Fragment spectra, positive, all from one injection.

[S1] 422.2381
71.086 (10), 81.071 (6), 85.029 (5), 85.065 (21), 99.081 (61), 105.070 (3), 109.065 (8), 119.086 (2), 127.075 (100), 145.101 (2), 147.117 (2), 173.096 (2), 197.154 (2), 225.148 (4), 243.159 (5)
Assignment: Likely formula C19H32O9 ([M+NH4]+, ion C19H36NO9+). Estimated probability 0.83. Energy setting: 27.5.
Peak assignments: m/z 71.086 C5H11+ | m/z 81.071 C6H9+ | m/z 85.029 C4H5O2+ | m/z 85.065 C5H9O+ | m/z 99.081 C6H11O+ | m/z 109.065 C7H9O+ | m/z 127.075 C7H11O2+ | m/z 243.159 C13H23O4+

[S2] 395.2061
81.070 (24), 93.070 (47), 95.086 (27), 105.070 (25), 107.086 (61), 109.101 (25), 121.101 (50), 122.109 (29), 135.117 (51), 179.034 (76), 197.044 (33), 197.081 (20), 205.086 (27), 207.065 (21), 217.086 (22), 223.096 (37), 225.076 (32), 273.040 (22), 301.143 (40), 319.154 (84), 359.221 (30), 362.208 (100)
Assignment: Best ion formula, uncertain: C21H31O7+. Estimated probability 0.78. Energy setting: 27.5.
Peak assignments: m/z 81.070 C6H9+ | m/z 93.070 C7H9+ | m/z 95.086 C7H11+ | m/z 105.070 C8H9+ | m/z 107.086 C8H11+ | m/z 109.101 C8H13+ | m/z 121.101 C9H13+ | m/z 135.117 C10H15+ | m/z 179.034 C9H7O4+ | m/z 197.044 C9H9O5+ | m/z 197.081 C10H13O4+ | m/z 205.086 C12H13O3+ | m/z 207.065 C11H11O4+ | m/z 217.086 C13H13O3+ | m/z 223.096 C12H15O4+ | m/z 225.076 C11H13O5+ | m/z 301.143 C18H21O4+ | m/z 319.154 C18H23O5+

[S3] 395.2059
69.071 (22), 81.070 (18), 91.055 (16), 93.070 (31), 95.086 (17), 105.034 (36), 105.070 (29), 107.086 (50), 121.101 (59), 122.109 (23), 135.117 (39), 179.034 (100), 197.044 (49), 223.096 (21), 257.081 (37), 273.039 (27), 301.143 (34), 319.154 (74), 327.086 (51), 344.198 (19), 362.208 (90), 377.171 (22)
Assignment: Best ion formula, uncertain: C21H31O7+. Estimated probability 0.78. Energy setting: 27.5.
Peak assignments: m/z 69.071 C5H9+ | m/z 81.070 C6H9+ | m/z 91.055 C7H7+ | m/z 93.070 C7H9+ | m/z 95.086 C7H11+ | m/z 105.034 C7H5O+ | m/z 105.070 C8H9+ | m/z 107.086 C8H11+ | m/z 121.101 C9H13+ | m/z 135.117 C10H15+ | m/z 179.034 C9H7O4+ | m/z 197.044 C9H9O5+ | m/z 301.143 C18H21O4+ | m/z 319.154 C18H23O5+

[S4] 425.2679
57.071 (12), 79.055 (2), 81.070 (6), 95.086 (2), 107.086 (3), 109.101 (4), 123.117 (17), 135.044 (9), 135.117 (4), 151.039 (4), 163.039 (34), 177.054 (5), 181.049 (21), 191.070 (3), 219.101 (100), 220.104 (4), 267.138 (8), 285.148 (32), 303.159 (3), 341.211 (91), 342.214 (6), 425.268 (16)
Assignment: Likely formula C27H36O4 ([M+H]+, ion C27H37O4+). Estimated probability 0.83. Energy setting: 27.5.
Peak assignments: m/z 57.071 C4H9+ | m/z 81.070 C6H9+ | m/z 123.117 C9H15+ | m/z 135.044 C8H7O2+ | m/z 151.039 C8H7O3+ | m/z 163.039 C9H7O3+ | m/z 177.054 C10H9O3+ | m/z 181.049 C9H9O4+ | m/z 219.101 C13H15O3+ | m/z 267.138 C18H19O2+ | m/z 285.148 C18H21O3+ | m/z 341.211 C22H29O3+ | m/z 425.268 C27H37O4+ (precursor)
Chance of each structure for C27H36O4 [M+H]+: C=C(C)C1CCC(C)=CC1c1c(O)cc(CCCCC)c2c1OC1(CCCC1)OC2=O, p=33% | CCCCCc1cc2c(c3c1C(=O)OC1(CCCC1)O3)C1C=C(C)CCC1C(C)(C)O2, p=10% | not listed, p=57%

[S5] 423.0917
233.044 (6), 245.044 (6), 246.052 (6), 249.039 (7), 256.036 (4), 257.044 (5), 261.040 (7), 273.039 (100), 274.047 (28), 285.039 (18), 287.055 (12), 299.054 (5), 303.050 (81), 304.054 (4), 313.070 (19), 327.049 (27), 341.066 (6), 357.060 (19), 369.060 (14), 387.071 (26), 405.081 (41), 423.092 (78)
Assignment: [M+H]+ of C19H18O11; best candidate, uncertain: Mangiferin, O=c1c2cc(O)c(O)cc2oc2cc(O)c(C3OC(CO)C(O)C(O)C3O)c(O)c12. Likely class: Benzopyrans. Estimated probability 0.53. Energy setting: 27.5.
Peak assignments: m/z 233.044 C12H9O5+ | m/z 245.044 C13H9O5+ | m/z 249.039 C12H9O6+ | m/z 257.044 C14H9O5+ | m/z 261.040 C13H9O6+ | m/z 273.039 C14H9O6+ | m/z 274.047 C14H10O6+• | m/z 285.039 C15H9O6+ | m/z 287.055 C15H11O6+ | m/z 299.054 C16H11O6+ | m/z 303.050 C15H11O7+ | m/z 313.070 C17H13O6+ | m/z 327.049 C17H11O7+ | m/z 341.066 C18H13O7+ | m/z 357.060 C18H13O8+ | m/z 369.060 C19H13O8+ | m/z 387.071 C19H15O9+ | m/z 405.081 C19H17O10+ | m/z 423.092 C19H19O11+ (precursor)
Chance of each structure for C19H18O11 [M+H]+: Mangiferin, O=c1c2cc(O)c(O)cc2oc2cc(O)c(C3OC(CO)C(O)C(O)C3O)c(O)c12, p=53% | Isomangiferin, O=c1c2cc(O)c(O)cc2oc2c(C3OC(CO)C(O)C(O)C3O)c(O)cc(O)c12, p=3% | not listed, p=44%

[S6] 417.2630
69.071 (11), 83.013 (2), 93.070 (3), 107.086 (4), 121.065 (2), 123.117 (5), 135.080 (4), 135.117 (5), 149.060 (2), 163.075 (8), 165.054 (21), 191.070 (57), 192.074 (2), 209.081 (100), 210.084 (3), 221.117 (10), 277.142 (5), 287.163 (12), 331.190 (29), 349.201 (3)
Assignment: Likely formula C25H36O5 ([M+H]+, ion C25H37O5+). Estimated probability 0.80. Energy setting: 27.5.
Peak assignments: m/z 69.071 C5H9+ | m/z 123.117 C9H15+ | m/z 135.117 C10H15+ | m/z 163.075 C10H11O2+ | m/z 165.054 C9H9O3+ | m/z 191.070 C11H11O3+ | m/z 209.081 C11H13O4+ | m/z 221.117 C13H17O3+ | m/z 287.163 C18H23O3+ | m/z 331.190 C20H27O4+

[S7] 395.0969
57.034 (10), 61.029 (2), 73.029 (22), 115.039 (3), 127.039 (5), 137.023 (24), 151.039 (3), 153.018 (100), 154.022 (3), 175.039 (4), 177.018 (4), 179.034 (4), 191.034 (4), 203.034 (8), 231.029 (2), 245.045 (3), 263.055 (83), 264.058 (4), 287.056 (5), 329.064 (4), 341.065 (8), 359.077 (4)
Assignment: [M+H]+ of C18H18O10; a weak lead is O=C(c1cc(O)cc(O)c1)c1c(O)cc(O)cc1OC1OCC(O)C(O)C1O or something close to it. Estimated probability 0.52. Energy setting: 27.5.
Peak assignments: m/z 57.034 C3H5O+ | m/z 73.029 C3H5O2+ | m/z 127.039 C6H7O3+ | m/z 137.023 C7H5O3+ | m/z 153.018 C7H5O4+ | m/z 175.039 C10H7O3+ | m/z 179.034 C9H7O4+ | m/z 203.034 C11H7O4+ | m/z 263.055 C13H11O6+ | m/z 287.056 C15H11O6+ | m/z 341.065 C18H13O7+ | m/z 359.077 C18H15O8+
Chance of each structure for C18H18O10 [M+H]+: O=C(c1cc(O)cc(O)c1)c1c(O)cc(O)cc1OC1OCC(O)C(O)C1O, p=22% | not listed, p=78%

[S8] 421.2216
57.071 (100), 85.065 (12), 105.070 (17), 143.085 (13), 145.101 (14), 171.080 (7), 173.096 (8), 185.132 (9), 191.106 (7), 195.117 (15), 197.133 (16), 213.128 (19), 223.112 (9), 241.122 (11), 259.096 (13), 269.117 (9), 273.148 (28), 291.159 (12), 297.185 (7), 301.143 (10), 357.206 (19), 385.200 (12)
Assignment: Likely formula C23H32O7 ([M+H]+, ion C23H33O7+). Estimated probability 0.83. Energy setting: 27.5.
Peak assignments: m/z 57.071 C4H9+ | m/z 85.065 C5H9O+ | m/z 105.070 C8H9+ | m/z 143.085 C11H11+ | m/z 145.101 C11H13+ | m/z 171.080 C12H11O+ | m/z 173.096 C12H13O+ | m/z 185.132 C14H17+ | m/z 191.106 C12H15O2+ | m/z 195.117 C15H15+ | m/z 197.133 C15H17+ | m/z 213.128 C15H17O+ | m/z 223.112 C16H15O+ | m/z 241.122 C16H17O2+ | m/z 259.096 C15H15O4+ | m/z 273.148 C17H21O3+ | m/z 291.159 C17H23O4+ | m/z 297.185 C20H25O2+ | m/z 301.143 C18H21O4+ | m/z 357.206 C22H29O4+ | m/z 385.200 C23H29O5+

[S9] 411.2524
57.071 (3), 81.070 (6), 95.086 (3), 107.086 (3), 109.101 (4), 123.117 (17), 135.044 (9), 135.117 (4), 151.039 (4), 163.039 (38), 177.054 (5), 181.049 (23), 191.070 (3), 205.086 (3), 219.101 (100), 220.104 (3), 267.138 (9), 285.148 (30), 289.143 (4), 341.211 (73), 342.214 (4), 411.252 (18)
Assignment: Best ion formula, uncertain: C26H35O4+. Estimated probability 0.63. Energy setting: 27.5.
Peak assignments: m/z 81.070 C6H9+ | m/z 123.117 C9H15+ | m/z 135.044 C8H7O2+ | m/z 151.039 C8H7O3+ | m/z 163.039 C9H7O3+ | m/z 177.054 C10H9O3+ | m/z 181.049 C9H9O4+ | m/z 219.101 C13H15O3+ | m/z 267.138 C18H19O2+ | m/z 285.148 C18H21O3+ | m/z 289.143 C17H21O4+ | m/z 341.211 C22H29O3+ | m/z 411.252 C26H35O4+ (precursor)

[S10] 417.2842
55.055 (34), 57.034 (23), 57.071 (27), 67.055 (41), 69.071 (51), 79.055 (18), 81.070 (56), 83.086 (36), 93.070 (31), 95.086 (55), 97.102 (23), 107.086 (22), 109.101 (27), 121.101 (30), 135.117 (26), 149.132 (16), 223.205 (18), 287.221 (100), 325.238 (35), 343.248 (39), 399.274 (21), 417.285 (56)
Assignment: Best ion formula, uncertain: C22H41O7+. Energy setting: 27.5.
Peak assignments: m/z 55.055 C4H7+ | m/z 57.034 C3H5O+ | m/z 57.071 C4H9+ | m/z 67.055 C5H7+ | m/z 69.071 C5H9+ | m/z 79.055 C6H7+ | m/z 81.070 C6H9+ | m/z 83.086 C6H11+ | m/z 93.070 C7H9+ | m/z 95.086 C7H11+ | m/z 97.102 C7H13+ | m/z 107.086 C8H11+ | m/z 109.101 C8H13+ | m/z 121.101 C9H13+ | m/z 135.117 C10H15+ | m/z 149.132 C11H17+ | m/z 223.205 C15H27O+ | m/z 287.221 C16H31O4+ | m/z 325.238 C19H33O4+ | m/z 343.248 C19H35O5+ | m/z 399.274 C22H39O6+ | m/z 417.285 C22H41O7+ (precursor)

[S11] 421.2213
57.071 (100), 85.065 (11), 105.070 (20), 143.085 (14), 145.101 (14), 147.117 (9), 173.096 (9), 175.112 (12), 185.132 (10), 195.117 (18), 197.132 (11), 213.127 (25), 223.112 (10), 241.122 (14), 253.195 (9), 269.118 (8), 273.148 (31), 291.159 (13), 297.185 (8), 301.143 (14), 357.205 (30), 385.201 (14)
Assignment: Likely formula C23H32O7 ([M+H]+, ion C23H33O7+). Estimated probability 0.83. Energy setting: 27.5.
Peak assignments: m/z 57.071 C4H9+ | m/z 85.065 C5H9O+ | m/z 105.070 C8H9+ | m/z 143.085 C11H11+ | m/z 145.101 C11H13+ | m/z 147.117 C11H15+ | m/z 173.096 C12H13O+ | m/z 175.112 C12H15O+ | m/z 185.132 C14H17+ | m/z 195.117 C15H15+ | m/z 197.132 C15H17+ | m/z 213.127 C15H17O+ | m/z 223.112 C16H15O+ | m/z 241.122 C16H17O2+ | m/z 253.195 C19H25+ | m/z 273.148 C17H21O3+ | m/z 291.159 C17H23O4+ | m/z 297.185 C20H25O2+ | m/z 301.143 C18H21O4+ | m/z 357.205 C22H29O4+ | m/z 385.201 C23H29O5+

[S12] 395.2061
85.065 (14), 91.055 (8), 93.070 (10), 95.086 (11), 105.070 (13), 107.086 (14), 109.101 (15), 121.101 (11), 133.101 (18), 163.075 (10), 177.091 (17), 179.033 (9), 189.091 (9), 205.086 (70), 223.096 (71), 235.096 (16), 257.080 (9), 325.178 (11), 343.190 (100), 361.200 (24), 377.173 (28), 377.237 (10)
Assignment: Likely formula C21H30O7 ([M+H]+, ion C21H31O7+). Estimated probability 0.80. Energy setting: 27.5.
Peak assignments: m/z 85.065 C5H9O+ | m/z 91.055 C7H7+ | m/z 93.070 C7H9+ | m/z 95.086 C7H11+ | m/z 105.070 C8H9+ | m/z 107.086 C8H11+ | m/z 109.101 C8H13+ | m/z 121.101 C9H13+ | m/z 133.101 C10H13+ | m/z 163.075 C10H11O2+ | m/z 177.091 C11H13O2+ | m/z 179.033 C9H7O4+ | m/z 189.091 C12H13O2+ | m/z 205.086 C12H13O3+ | m/z 223.096 C12H15O4+ | m/z 235.096 C13H15O4+

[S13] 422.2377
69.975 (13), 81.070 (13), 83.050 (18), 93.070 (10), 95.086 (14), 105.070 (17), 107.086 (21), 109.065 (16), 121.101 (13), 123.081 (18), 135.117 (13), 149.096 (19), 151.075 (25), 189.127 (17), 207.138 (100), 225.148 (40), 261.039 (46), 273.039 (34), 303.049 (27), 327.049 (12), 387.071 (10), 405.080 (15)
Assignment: Likely formula C19H32O9 ([M+NH4]+, ion C19H36NO9+). Estimated probability 0.79. Energy setting: 27.5.
Peak assignments: m/z 81.070 C6H9+ | m/z 83.050 C5H7O+ | m/z 93.070 C7H9+ | m/z 95.086 C7H11+ | m/z 105.070 C8H9+ | m/z 107.086 C8H11+ | m/z 109.065 C7H9O+ | m/z 121.101 C9H13+ | m/z 123.081 C8H11O+ | m/z 135.117 C10H15+ | m/z 149.096 C10H13O+ | m/z 151.075 C9H11O2+ | m/z 189.127 C13H17O+ | m/z 207.138 C13H19O2+ | m/z 225.148 C13H21O3+
Chance of each structure for C19H32O9 [M+NH4]+: Lauroside B, CC(C=CC1(O)C(CO)CC(=O)CC1(C)C)OC1OC(CO)C(O)C(O)C1O, p=9% | CC1=CCC2(O)C(C)(CC(O)C(OC3OC(CO)C(O)C(O)C3O)C2(C)C)O1, p=7% | not listed, p=84%

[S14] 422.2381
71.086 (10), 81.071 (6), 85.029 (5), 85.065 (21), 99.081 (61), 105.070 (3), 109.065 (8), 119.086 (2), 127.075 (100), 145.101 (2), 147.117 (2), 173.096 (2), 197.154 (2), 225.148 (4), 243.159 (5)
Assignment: Likely formula C19H32O9 ([M+NH4]+, ion C19H36NO9+). Estimated probability 0.83. Energy setting: 27.5.
Peak assignments: m/z 71.086 C5H11+ | m/z 81.071 C6H9+ | m/z 85.029 C4H5O2+ | m/z 85.065 C5H9O+ | m/z 99.081 C6H11O+ | m/z 109.065 C7H9O+ | m/z 127.075 C7H11O2+ | m/z 243.159 C13H23O4+

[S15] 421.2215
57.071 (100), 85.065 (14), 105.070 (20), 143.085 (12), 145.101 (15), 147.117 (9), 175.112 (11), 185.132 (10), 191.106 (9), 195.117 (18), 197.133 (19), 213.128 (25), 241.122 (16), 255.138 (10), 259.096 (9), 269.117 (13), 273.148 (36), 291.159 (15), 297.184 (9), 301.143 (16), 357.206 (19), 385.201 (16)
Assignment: Likely formula C23H32O7 ([M+H]+, ion C23H33O7+). Estimated probability 0.83. Energy setting: 27.5.
Peak assignments: m/z 57.071 C4H9+ | m/z 85.065 C5H9O+ | m/z 105.070 C8H9+ | m/z 143.085 C11H11+ | m/z 145.101 C11H13+ | m/z 147.117 C11H15+ | m/z 175.112 C12H15O+ | m/z 185.132 C14H17+ | m/z 191.106 C12H15O2+ | m/z 195.117 C15H15+ | m/z 197.133 C15H17+ | m/z 213.128 C15H17O+ | m/z 241.122 C16H17O2+ | m/z 255.138 C17H19O2+ | m/z 259.096 C15H15O4+ | m/z 273.148 C17H21O3+ | m/z 291.159 C17H23O4+ | m/z 301.143 C18H21O4+ | m/z 357.206 C22H29O4+ | m/z 385.201 C23H29O5+

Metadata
Species named by the depositors: Hypericum longistylum
Acquired on: Q Exactive
Data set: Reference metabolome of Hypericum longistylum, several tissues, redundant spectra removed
